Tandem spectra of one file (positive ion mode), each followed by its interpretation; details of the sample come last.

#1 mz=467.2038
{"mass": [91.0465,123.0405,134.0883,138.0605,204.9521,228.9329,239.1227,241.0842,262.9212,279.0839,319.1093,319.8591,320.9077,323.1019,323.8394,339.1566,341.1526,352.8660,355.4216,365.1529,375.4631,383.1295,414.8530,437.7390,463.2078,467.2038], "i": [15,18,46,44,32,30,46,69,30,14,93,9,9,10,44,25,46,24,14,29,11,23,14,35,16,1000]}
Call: Tentative composition C25H32NaO7+. Retention time: 16.7 min.

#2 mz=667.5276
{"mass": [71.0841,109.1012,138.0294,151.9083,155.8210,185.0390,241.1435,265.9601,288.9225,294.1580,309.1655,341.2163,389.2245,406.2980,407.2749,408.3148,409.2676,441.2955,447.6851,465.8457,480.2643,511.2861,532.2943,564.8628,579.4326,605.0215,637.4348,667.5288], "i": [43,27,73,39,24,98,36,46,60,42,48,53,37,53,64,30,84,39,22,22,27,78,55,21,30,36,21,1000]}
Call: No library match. No formula scored well. By mass alone: 138.0294 C5H4N3O2+, 109.1012 C8H13+. Retention time: 22.1 min.

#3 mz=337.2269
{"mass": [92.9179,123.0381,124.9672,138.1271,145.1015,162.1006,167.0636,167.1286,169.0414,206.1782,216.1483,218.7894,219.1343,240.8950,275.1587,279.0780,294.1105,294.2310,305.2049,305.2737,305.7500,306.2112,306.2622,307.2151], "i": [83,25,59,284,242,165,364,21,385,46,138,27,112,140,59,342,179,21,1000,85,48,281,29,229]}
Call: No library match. No formula scored well. Precursor loses CH2O to 307.2151. By mass alone: 145.1015 C11H13+, 138.1271 C9H16N+. Retention time: 17.1 min.

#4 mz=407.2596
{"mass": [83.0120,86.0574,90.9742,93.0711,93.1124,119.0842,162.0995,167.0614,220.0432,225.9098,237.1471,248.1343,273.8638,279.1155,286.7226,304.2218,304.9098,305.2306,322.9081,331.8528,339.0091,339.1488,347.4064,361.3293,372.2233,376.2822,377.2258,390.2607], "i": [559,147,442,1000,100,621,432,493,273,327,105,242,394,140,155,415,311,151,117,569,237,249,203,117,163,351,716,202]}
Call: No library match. No formula scored well. Precursor loses H2O + NH3 to 372.2233. By mass alone: 83.0120 C4H3O2+. Retention time: 17.1 min.

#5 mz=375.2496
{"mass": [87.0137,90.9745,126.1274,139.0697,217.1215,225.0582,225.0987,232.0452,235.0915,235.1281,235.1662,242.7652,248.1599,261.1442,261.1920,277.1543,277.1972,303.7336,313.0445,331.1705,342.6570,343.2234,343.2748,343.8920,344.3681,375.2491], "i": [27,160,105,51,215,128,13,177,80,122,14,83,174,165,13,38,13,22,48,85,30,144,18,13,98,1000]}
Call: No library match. No formula scored well. Precursor loses CH4O to 343.2234. By mass alone: 126.1274 C8H16N+. Retention time: 19.2 min.

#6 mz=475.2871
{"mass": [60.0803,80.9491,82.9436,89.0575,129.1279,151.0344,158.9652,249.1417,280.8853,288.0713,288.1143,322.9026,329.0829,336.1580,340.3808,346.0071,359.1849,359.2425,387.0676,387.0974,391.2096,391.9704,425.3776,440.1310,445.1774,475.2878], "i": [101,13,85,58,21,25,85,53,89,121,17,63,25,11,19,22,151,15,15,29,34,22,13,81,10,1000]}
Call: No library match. No formula scored well. By mass alone: 129.1279 C8H17O+, 60.0803 C3H10N+. Retention time: 18.1 min.

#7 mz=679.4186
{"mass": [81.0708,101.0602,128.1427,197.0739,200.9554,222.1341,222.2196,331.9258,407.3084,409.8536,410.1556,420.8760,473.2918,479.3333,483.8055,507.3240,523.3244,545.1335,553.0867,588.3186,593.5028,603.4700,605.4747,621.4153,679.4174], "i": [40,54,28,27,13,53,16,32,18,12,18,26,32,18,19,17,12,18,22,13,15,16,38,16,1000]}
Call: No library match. No formula scored well. By mass alone: 128.1427 C8H18N+, 101.0602 C5H9O2+. Retention time: 21.0 min.

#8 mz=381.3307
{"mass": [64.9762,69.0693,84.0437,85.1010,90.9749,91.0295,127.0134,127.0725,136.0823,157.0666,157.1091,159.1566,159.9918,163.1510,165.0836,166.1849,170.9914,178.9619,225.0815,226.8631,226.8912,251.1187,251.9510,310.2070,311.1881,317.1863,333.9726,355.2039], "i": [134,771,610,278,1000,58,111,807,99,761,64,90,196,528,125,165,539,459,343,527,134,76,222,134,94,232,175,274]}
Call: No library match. No formula scored well. By mass alone: 85.1010 C6H13+, 84.0437 C4H6NO+, 69.0693 C5H9+. Often a marker: 84.0437 (glutamate or glutamine fragment); isomers are possible. Retention time: 22.6 min.

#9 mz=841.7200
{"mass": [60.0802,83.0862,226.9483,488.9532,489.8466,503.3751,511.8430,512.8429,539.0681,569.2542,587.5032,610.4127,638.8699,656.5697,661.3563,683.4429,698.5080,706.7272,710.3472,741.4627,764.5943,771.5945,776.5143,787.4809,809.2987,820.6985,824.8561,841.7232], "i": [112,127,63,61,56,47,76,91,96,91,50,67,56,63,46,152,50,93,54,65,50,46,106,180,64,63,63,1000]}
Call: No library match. No formula scored well. By mass alone: 83.0862 C6H11+, 60.0802 C3H10N+. Retention time: 22.5 min.

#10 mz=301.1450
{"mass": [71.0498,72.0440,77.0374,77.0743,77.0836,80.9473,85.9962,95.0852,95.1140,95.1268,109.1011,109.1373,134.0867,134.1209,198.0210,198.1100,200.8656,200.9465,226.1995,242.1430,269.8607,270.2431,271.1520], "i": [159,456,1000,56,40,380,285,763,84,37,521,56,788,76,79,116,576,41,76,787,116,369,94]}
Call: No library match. No formula scored well. By mass alone: 109.1011 C8H13+, 95.0852 C7H11+, 72.0440 C3H6NO+, 71.0498 C4H7O+. Retention time: 18.7 min.

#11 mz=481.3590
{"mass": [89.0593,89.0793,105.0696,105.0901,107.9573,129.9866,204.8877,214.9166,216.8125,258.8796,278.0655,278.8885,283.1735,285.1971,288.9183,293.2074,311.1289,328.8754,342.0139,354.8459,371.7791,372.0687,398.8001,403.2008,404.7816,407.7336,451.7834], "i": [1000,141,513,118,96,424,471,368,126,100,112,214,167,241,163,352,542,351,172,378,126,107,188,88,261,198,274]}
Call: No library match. No formula scored well. By mass alone: 105.0901 C5H13O2+, 105.0696 C8H9+, 89.0593 C4H9O2+. Often a marker: 89.0593 (polyethylene glycol unit); isomers are possible. Retention time: 22.8 min.

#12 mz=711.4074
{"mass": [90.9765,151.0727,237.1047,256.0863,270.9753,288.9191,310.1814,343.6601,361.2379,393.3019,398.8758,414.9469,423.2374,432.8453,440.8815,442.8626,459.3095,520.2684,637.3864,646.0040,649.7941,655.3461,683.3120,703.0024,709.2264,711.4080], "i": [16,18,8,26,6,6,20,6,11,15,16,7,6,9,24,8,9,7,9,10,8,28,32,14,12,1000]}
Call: Tentative composition C39H60NaO10+. Retention time: 20.6 min.

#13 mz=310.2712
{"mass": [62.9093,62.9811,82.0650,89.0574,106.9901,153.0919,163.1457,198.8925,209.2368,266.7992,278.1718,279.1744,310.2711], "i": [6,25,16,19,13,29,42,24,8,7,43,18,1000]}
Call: Tentative composition C17H37NNaO2+. This ion alone may not settle the call. Retention time: 17.3 min.

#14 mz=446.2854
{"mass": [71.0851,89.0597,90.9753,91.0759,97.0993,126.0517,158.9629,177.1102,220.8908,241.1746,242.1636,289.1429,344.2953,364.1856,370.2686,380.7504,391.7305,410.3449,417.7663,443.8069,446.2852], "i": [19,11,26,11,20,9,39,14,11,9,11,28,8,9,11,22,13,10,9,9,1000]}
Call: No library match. No formula scored well. By mass alone: 91.0759 C4H11O2+, 89.0597 C4H9O2+, 71.0851 C5H11+. Often a marker: 89.0597 (polyethylene glycol unit); isomers are possible. Retention time: 20.6 min.

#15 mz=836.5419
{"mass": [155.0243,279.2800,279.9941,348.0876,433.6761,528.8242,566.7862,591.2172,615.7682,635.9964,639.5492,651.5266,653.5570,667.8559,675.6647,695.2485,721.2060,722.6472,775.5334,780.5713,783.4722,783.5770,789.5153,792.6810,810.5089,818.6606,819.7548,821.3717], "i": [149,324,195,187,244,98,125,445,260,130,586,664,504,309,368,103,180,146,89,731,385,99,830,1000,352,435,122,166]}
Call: Tentative composition C46H79NO10P+. Much of the strong signal is not assigned to this ion. Retention time: 23.1 min.

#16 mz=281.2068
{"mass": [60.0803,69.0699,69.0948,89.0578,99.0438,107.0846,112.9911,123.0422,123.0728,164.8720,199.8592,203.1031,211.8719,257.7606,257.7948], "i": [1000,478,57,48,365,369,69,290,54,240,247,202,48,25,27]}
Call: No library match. Candidate ion formulas, none certain: C12H29N2O5+ (score 0.35, explains 46%). By mass alone: 69.0699 C5H9+, 60.0803 C3H10N+. Retention time: 18.3 min.

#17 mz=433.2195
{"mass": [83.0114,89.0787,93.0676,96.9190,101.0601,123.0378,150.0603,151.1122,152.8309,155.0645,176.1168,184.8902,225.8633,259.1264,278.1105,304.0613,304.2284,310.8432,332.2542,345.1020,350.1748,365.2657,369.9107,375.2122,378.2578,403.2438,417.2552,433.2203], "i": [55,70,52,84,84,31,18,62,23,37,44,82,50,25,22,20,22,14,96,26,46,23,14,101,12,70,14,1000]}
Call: Tentative composition C22H34NaO7+. Retention time: 18.2 min.

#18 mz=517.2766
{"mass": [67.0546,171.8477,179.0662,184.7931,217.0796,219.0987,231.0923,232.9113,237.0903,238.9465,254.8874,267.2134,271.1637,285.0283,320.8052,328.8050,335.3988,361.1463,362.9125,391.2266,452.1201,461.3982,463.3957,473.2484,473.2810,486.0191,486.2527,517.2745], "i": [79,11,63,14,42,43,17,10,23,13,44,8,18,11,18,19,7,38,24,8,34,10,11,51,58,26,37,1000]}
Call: Tentative composition C27H42NaO8+. Retention time: 18.4 min.

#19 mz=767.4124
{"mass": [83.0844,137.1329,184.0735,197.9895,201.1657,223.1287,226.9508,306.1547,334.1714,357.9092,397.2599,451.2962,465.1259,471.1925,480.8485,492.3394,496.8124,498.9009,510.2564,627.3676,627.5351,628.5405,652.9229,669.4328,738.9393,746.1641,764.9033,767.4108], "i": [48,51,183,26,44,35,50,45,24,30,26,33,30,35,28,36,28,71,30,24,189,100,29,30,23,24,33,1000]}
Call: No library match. No formula scored well. Precursor loses H3PO4 to 669.4328. By mass alone: 137.1329 C10H17+. Retention time: 20.8 min.

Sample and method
Source: Homo sapiens
Instrument: 6540 Q-TOF LC/MS
Preparation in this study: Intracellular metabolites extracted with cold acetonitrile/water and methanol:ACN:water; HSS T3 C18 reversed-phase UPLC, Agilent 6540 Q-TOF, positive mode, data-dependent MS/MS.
Run details: treatment: unstimulated control; material: MAIT cells (CD161+ TCR Va7.2+), intracellular extract; time: 16 h
Study: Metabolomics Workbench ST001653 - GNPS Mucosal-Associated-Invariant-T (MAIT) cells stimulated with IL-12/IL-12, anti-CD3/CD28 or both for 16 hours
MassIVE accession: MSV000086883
